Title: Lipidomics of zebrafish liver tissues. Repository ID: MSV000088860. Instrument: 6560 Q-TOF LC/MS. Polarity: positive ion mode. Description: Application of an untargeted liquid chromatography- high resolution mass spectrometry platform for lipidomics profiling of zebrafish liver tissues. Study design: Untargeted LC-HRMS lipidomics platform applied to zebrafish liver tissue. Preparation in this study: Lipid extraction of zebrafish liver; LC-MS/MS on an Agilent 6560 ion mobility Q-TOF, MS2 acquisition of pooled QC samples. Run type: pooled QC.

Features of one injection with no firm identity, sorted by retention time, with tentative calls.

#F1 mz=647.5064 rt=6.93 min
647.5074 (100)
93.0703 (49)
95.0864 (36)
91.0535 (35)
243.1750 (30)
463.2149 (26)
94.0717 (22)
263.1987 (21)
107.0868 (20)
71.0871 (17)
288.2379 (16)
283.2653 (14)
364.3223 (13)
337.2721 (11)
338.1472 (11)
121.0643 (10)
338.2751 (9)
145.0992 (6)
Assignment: By mass alone: 95.0864 C7H11+, 93.0703 C7H9+, 91.0535 C7H7+. Often a marker: 91.0535 (benzyl or tropylium); isomers are possible.

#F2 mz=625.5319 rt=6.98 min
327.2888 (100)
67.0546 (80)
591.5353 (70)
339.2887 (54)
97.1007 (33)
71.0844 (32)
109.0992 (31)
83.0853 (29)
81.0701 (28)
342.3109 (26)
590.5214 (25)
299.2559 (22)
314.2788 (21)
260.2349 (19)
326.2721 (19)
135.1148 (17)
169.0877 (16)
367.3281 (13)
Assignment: By mass alone: 97.1007 C7H13+, 83.0853 C6H11+, 81.0701 C6H9+, 71.0844 C5H11+, 67.0546 C5H7+.

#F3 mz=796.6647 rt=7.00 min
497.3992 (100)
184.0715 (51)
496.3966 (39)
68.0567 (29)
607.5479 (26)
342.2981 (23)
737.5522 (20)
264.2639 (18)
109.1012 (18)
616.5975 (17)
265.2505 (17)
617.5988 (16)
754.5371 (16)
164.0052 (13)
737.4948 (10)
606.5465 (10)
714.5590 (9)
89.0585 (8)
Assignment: Mass differences fit C6H12O6 to 616.5975. By mass alone: 109.1012 C8H13+.
